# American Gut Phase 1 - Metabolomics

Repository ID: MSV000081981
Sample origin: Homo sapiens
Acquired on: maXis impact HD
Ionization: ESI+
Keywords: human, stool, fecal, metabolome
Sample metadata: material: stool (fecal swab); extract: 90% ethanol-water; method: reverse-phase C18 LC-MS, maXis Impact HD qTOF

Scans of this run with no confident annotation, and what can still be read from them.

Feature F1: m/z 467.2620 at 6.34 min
[467.261, Intensität 100 C23H40NaO8+ (precursor) / 465.282, Intensität 9 / 464.312, Intensität 6 / 464.286, Intensität 4 / 408.245, Intensität 7 / 407.242, Intensität 24 C21H36NaO6+ (loss of C2H4O2) / 348.225, Intensität 3 / 347.219, Intensität 15 C19H32NaO4+ / 287.192, Intensität 3 / 228.204, Intensität 6 / 227.201, Intensität 40 C14H27O2+ / 206.199, Intensität 2 / 205.194, Intensität 8 C15H25+ / 149.132, Intensität 4 C11H17+ / 135.116, Intensität 3 C10H15+ / 133.086, Intensität 3 / 121.102, Intensität 4 / 107.085, Intensität 3 C8H11+]
Interpretation: Likely formula C23H40O8 ([M+Na]+, ion C23H40NaO8+).

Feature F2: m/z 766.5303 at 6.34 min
[766.531, Intensität 100 C39H76NO13+ (precursor) / 764.525, Intensität 10 / 764.453, Intensität 7 / 763.512, Intensität 17 / 763.451, Intensität 7 / 749.506, Intensität 11 C39H73O13+ (loss of NH3) / 685.376, Intensität 10 / 291.232, Intensität 29 C19H31O2+ / 248.211, Intensität 7 / 247.206, Intensität 27 C17H27O+ / 243.123, Intensität 7 C12H19O5+ / 177.112, Intensität 23 C8H17O4+ / 147.081, Intensität 12 C10H11O+ / 133.086, Intensität 54 / 131.072, Intensität 8 / 89.060, Intensität 34 C4H9O2+ / 87.045, Intensität 10 C4H7O2+ / 85.101, Intensität 7 C6H13+]
Interpretation: Ion formula probably C39H76NO13+.
Structure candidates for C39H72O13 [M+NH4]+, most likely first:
- CCCCCCCCCc1ccc(OCCOCCOCCOCCOCCOCCOCCOCCOCCOCCOCCOCCO)cc1, p=48%
- none of these, p=52%

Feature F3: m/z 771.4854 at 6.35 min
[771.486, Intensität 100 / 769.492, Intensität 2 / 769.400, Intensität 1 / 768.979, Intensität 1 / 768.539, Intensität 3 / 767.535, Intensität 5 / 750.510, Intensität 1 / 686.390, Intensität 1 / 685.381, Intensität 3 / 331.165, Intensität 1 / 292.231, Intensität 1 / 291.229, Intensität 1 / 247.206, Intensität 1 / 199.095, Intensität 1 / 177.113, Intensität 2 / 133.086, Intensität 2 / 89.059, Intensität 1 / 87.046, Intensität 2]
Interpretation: Ion formula probably C39H72NaO13+.

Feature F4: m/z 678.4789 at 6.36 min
[678.478, Intensität 100 C35H68NO11+ (precursor) / 676.468, Intensität 6 / 676.420, Intensität 4 / 675.464, Intensität 8 / 675.415, Intensität 7 / 662.446, Intensität 7 C34H64NO11+ (loss of CH4) / 661.452, Intensität 18 C35H65O11+ (loss of NH3) / 292.236, Intensität 4 / 291.231, Intensität 11 / 247.207, Intensität 12 / 209.118, Intensität 5 C12H17O3+ / 177.111, Intensität 6 / 165.092, Intensität 4 / 133.087, Intensität 18 / 131.066, Intensität 4 / 121.065, Intensität 6 C8H9O+ / 89.060, Intensität 14 C4H9O2+ / 87.045, Intensität 5 C4H7O2+]
Interpretation: Ion formula probably C35H68NO11+.

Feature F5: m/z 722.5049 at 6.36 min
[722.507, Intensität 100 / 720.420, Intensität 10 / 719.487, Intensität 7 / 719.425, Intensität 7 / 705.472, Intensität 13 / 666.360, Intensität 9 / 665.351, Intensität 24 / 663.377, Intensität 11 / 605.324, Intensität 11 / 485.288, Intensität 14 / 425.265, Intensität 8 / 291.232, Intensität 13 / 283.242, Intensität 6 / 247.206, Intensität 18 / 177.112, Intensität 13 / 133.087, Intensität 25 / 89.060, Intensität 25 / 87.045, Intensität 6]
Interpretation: Tentatively CCCCCCCCCc1ccc(OCCOCCOCCOCCOCCOCCOCCOCCOCCOCCOCCO)cc1 (C37H68O12, [M+NH4]+).

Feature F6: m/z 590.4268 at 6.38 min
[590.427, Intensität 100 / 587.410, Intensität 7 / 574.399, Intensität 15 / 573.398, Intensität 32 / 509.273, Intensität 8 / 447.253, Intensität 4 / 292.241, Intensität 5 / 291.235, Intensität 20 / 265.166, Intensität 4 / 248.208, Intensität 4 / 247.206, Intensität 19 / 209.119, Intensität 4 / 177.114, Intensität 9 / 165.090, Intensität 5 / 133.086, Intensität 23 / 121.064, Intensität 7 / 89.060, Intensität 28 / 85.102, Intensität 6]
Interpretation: Ion formula C31H60NO9+; adduct and structure open. This scan alone may not settle the call.

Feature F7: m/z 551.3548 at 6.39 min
[551.355, Intensität 100 C29H52NaO8+ (precursor) / 494.284, Intensität 2 / 493.278, Intensität 6 C25H42NaO8+ (loss of C4H10) / 491.299, Intensität 1 C26H44NaO7+ (loss of C3H8O) / 471.296, Intensität 1 C25H43O8+ (loss of C4H9Na) / 465.245, Intensität 2 C23H38NaO8+ (loss of C6H14) / 433.256, Intensität 3 C23H38NaO6+ / 431.280, Intensität 1 C26H39O5+ / 373.235, Intensität 2 C21H34NaO4+ / 231.211, Intensität 3 C17H27+ / 227.203, Intensität 2 / 215.089, Intensität 1 C8H16NaO5+ / 177.111, Intensität 1 / 175.150, Intensität 1 / 149.132, Intensität 2 C11H17+ / 133.087, Intensität 2 / 119.085, Intensität 1 C9H11+ / 89.060, Intensität 2]
Interpretation: Ion formula probably C29H52NaO8+. This ion alone may not settle the call.

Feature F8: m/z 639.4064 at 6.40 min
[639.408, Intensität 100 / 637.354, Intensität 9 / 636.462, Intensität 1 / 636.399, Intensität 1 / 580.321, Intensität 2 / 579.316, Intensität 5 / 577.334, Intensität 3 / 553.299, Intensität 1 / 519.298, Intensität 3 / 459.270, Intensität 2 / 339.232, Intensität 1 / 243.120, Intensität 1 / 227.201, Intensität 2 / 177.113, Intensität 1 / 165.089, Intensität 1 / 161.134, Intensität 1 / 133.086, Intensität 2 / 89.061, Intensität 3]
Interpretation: Ion formula C33H60NaO10+; adduct and structure open. This ion alone may not settle the call.
